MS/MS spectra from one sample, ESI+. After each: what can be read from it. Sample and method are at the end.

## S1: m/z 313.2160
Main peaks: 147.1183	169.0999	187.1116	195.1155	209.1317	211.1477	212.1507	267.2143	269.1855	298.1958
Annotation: Composition C21H29O2+; not identified further. RT 300 s.

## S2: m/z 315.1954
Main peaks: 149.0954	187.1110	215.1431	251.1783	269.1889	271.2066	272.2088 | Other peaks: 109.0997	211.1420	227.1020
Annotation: C20H27O3+; most likely C20H26O3 as [M+H]+. No structure assigned. (p = 0.71). RT 161 s.
Chance of each structure for C20H26O3 [M+H]+: CC(C)c1ccc2c(c1)C(=O)CC1C(C)(C(=O)O)CCCC21C (18%); CC(C)c1ccc2c(c1)C(=O)CC1C(C)(OC=O)CCCC21C (8%); not listed (74%)
Peak assignments: 271.2066: C19H27O+ (CO2 lost); 269.1889: C19H25O+ (CH2O2 lost); 251.1783: C19H23+ (CH2O2 + H2O lost); 215.1431: C15H19O+; 187.1110: C13H15O+; 149.0954: C10H13O+

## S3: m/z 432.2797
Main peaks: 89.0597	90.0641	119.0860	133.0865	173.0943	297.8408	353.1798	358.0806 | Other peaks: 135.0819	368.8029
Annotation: Tentative composition C18H42NO10+. This scan alone may not settle the call. (p = 0.81). RT 306 s.
Peak assignments: 133.0865: C6H13O3+; 119.0860: C9H11+; 89.0597: C4H9O2+

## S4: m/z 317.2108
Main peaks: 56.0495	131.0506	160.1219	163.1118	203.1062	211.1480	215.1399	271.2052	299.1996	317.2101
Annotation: Composition C20H29O3+; not identified further. RT 251 s.

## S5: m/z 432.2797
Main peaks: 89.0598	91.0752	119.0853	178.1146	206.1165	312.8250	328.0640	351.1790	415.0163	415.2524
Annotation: Composition C18H42NO10+; not identified further. This scan alone may not settle the call. (p = 0.98). RT 164 s.
Peak assignments: 415.2524: C18H39O10+ (NH3 lost); 206.1165: C12H16NO2+; 119.0853: C9H11+; 91.0752: C4H11O2+; 89.0598: C4H9O2+

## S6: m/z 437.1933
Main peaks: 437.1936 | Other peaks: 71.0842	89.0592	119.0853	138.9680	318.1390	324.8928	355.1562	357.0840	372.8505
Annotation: Tentative composition C24H30NaO6+. This scan alone may not settle the call. RT 199 s.

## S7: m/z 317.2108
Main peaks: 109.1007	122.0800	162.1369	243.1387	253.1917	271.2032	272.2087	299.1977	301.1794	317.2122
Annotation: C20H29O3+; most likely C20H28O3 as [M+H]+. No structure assigned. RT 198 s.

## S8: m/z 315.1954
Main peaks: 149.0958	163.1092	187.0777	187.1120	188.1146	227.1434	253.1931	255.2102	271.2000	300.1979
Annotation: C20H27O3+; most likely C20H26O3 as [M+H]+. No structure assigned. RT 123 s.

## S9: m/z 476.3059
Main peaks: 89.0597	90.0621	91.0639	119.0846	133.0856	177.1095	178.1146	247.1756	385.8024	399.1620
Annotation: [M+NH4]+ of C20H42O11, probably decaethylene glycol, OCCOCCOCCOCCOCCOCCOCCOCCOCCOCCO. RT 100 s.

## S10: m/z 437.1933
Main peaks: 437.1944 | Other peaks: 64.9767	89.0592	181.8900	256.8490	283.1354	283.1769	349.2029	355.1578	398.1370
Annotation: Tentative composition C24H30NaO6+. This scan alone may not settle the call. RT 156 s.

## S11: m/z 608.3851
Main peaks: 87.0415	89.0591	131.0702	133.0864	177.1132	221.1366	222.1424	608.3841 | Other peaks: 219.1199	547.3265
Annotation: [M+NH4]+ of C26H54O14, probably HO-PEG13-OH, OCCOCCOCCOCCOCCOCCOCCOCCOCCOCCOCCOCCOCCO. This scan alone may not settle the call. (p = 0.72). RT 124 s.
Chance of each structure for C26H54O14 [M+NH4]+: HO-PEG13-OH, OCCOCCOCCOCCOCCOCCOCCOCCOCCOCCOCCOCCOCCO (72%); not listed (28%)
Peak assignments: 608.3841: C26H58NO14+ (precursor); 133.0864: C6H13O3+; 131.0702: C6H11O3+; 89.0591: C4H9O2+

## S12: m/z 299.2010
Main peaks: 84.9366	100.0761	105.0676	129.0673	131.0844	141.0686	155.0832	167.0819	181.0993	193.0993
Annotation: Tentative composition C20H27O2+. Much of the strong signal is not assigned to this ion. RT 106 s.

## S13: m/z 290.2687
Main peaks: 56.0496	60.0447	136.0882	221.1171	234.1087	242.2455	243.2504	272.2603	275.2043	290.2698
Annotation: Composition C16H36NO3+; not identified further. This scan alone may not settle the call. RT 145 s.

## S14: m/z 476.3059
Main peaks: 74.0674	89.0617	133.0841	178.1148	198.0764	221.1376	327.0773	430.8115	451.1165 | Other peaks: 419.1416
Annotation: Tentative composition C20H46NO11+. Much of the strong signal is not assigned to this ion. RT 141 s.

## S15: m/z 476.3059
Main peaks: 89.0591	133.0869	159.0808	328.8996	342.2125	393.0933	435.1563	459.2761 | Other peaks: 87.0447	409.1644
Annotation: Composition C20H46NO11+; not identified further. RT 163 s.

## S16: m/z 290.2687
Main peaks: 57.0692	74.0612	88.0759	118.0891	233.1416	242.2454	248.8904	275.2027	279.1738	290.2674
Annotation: C16H36NO3+; most likely C16H35NO3 as [M+H]+. No structure assigned. Much of the strong signal is not assigned to this ion. RT 259 s.

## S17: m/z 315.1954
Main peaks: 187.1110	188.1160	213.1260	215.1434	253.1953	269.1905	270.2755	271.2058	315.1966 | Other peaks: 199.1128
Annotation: Tentatively CC(C)c1ccc2c(c1)C(=O)CC1C(C)(C(=O)O)CCCC21C or a related isomer (C20H26O3, [M+H]+). (p = 0.57). RT 221 s.
Chance of each structure: CC(C)c1ccc2c(c1)C(=O)CC1C(C)(C(=O)O)CCCC21C as [M+H]+ (31%); CC1(C(=O)O)CCCC2(C)C1CCC1(C)c3cocc3C(O)CC12 as [M+H-H2O]+ (4%); not listed (65%)
Peak assignments: 315.1966: C20H27O3+ (precursor); 271.2058: C19H27O+ (CO2 lost); 269.1905: C19H25O+ (CH2O2 lost); 253.1953: C19H25+ (CH2O3 lost); 215.1434: C15H19O+; 213.1260: C15H17O+; 187.1110: C13H15O+

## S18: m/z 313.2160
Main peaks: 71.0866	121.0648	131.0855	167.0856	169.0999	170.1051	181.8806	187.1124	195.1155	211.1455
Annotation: Low-mass fragments fit 131.0855 C10H11+, 121.0648 C8H9O+. RT 178 s.

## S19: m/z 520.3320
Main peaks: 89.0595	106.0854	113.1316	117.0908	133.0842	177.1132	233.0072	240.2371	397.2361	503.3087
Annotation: Composition C22H50NO12+; not identified further. RT 189 s.

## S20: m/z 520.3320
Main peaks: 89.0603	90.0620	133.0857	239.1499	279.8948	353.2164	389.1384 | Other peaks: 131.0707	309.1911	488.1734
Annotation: [M+NH4]+ of C22H46O12, probably undecaethylene glycol, OCCOCCOCCOCCOCCOCCOCCOCCOCCOCCOCCO. (p = 0.87). RT 109 s.
Chance of each structure for C22H46O12 [M+NH4]+: undecaethylene glycol, OCCOCCOCCOCCOCCOCCOCCOCCOCCOCCOCCO (87%); not listed (13%)
Peak assignments: 239.1499: C10H23O6+; 133.0857: C6H13O3+; 131.0707: C6H11O3+; 89.0603: C4H9O2+

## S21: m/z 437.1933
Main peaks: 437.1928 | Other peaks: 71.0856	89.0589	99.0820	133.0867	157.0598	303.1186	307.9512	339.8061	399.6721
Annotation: Tentative composition C24H30NaO6+. This scan alone may not settle the call. RT 297 s.

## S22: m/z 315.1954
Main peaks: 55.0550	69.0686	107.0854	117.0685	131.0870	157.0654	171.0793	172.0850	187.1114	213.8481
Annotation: C20H27O3+; most likely C20H26O3 as [M+H]+. No structure assigned. (p = 0.82). RT 199 s.
Chance of each structure for C20H26O3 [M+H]+: CC(C)c1ccc2c(c1)C(=O)CC1C(C)(C(=O)O)CCCC21C (37%); not listed (63%)
Peak assignments: 187.1114: C13H15O+; 171.0793: C12H11O+; 157.0654: C11H9O+; 107.0854: C8H11+; 55.0550: C4H7+

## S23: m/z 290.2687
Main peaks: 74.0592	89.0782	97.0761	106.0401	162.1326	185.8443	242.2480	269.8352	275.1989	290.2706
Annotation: Tentative composition C16H36NO3+. Much of the strong signal is not assigned to this ion. RT 226 s.

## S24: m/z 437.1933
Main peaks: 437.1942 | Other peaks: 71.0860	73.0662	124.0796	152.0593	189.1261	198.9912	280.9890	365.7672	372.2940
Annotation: Tentative composition C24H30NaO6+. This scan alone may not settle the call. RT 222 s.

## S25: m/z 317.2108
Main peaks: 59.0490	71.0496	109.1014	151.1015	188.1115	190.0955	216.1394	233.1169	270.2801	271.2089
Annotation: C20H29O3+; most likely C20H28O3 as [M+H]+. No structure assigned. Much of the strong signal is not assigned to this ion. RT 307 s.

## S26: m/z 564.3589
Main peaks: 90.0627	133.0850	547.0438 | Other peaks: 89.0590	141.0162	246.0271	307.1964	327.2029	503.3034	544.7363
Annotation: [M+NH4]+ of C24H50O13, probably dodecaethylene glycol, OCCOCCOCCOCCOCCOCCOCCOCCOCCOCCOCCOCCO. (p = 0.83). RT 129 s.
Chance of each structure for C24H50O13 [M+NH4]+: dodecaethylene glycol, OCCOCCOCCOCCOCCOCCOCCOCCOCCOCCOCCOCCO (83%); COC(COCCOCCOCCOCCOCCOCCOCCOCCOCCOCCO)OC (6%); OCCOCCOCCOCCOCCOCCCCOCCOCCOCCOCCOCCOO (3%); not listed (8%)
Peak assignments: 503.3034: C22H47O12+ (C2H7NO lost); 327.2029: C14H31O8+; 133.0850: C6H13O3+; 89.0590: C4H9O2+

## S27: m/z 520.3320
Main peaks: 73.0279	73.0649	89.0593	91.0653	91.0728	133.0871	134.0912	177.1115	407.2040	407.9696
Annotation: Tentative composition C22H50NO12+. RT 295 s.

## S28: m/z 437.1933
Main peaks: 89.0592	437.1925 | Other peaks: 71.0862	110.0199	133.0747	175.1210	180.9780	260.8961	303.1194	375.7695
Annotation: Tentative composition C24H30NaO6+. This scan alone may not settle the call. RT 258 s.

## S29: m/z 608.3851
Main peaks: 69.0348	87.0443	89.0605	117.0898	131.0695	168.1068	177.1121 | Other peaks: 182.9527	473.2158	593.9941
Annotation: [M+NH4]+ of C26H54O14, probably HO-PEG13-OH, OCCOCCOCCOCCOCCOCCOCCOCCOCCOCCOCCOCCOCCO. (p = 0.85). RT 251 s.
Chance of each structure for C26H54O14 [M+NH4]+: HO-PEG13-OH, OCCOCCOCCOCCOCCOCCOCCOCCOCCOCCOCCOCCOCCO (85%); not listed (15%)
Peak assignments: 177.1121: C8H17O4+; 131.0695: C6H11O3+; 89.0605: C4H9O2+; 87.0443: C4H7O2+

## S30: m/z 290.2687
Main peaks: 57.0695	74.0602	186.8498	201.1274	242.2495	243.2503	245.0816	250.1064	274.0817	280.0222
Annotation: Low-mass fragments fit 74.0602 C3H8NO+, 57.0695 C4H9+. RT 314 s.

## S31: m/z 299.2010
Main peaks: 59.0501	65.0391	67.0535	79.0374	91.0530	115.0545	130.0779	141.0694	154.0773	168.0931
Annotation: Tentative composition C20H27O2+. (p = 0.71). RT 250 s.
Chance of each structure for C20H28O3 [M+H-H2O]+: 15-deoxy-PGJ2, CCCCCC=CC=C1C(=O)C=CC1CC=CCCCC(=O)O (30%); not listed (70%)
Peak assignments: 168.0931: C13H12+•; 154.0773: C12H10+•; 141.0694: C11H9+; 130.0779: C10H10+•; 115.0545: C9H7+; 67.0535: C5H7+; 65.0391: C5H5+

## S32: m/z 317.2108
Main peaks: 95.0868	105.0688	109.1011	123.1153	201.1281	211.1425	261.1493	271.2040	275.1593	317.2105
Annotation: Composition C20H29O3+; not identified further. RT 118 s.

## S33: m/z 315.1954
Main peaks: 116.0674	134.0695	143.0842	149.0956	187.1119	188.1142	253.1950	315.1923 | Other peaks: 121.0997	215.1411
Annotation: C20H27O3+; most likely C20H26O3 as [M+H]+. No structure assigned. RT 269 s.

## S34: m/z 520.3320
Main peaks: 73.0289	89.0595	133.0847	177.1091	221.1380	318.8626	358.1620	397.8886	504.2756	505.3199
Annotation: Composition C22H50NO12+; not identified further. RT 149 s.

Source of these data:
Organism or sample type: Tunicata
Mass spectrometer: 6545 Q-TOF LC/MS
Preparation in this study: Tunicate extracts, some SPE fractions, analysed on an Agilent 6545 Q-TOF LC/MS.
Material: tunicate
Method: Agilent 6545 Q-TOF LC/MS
Dataset: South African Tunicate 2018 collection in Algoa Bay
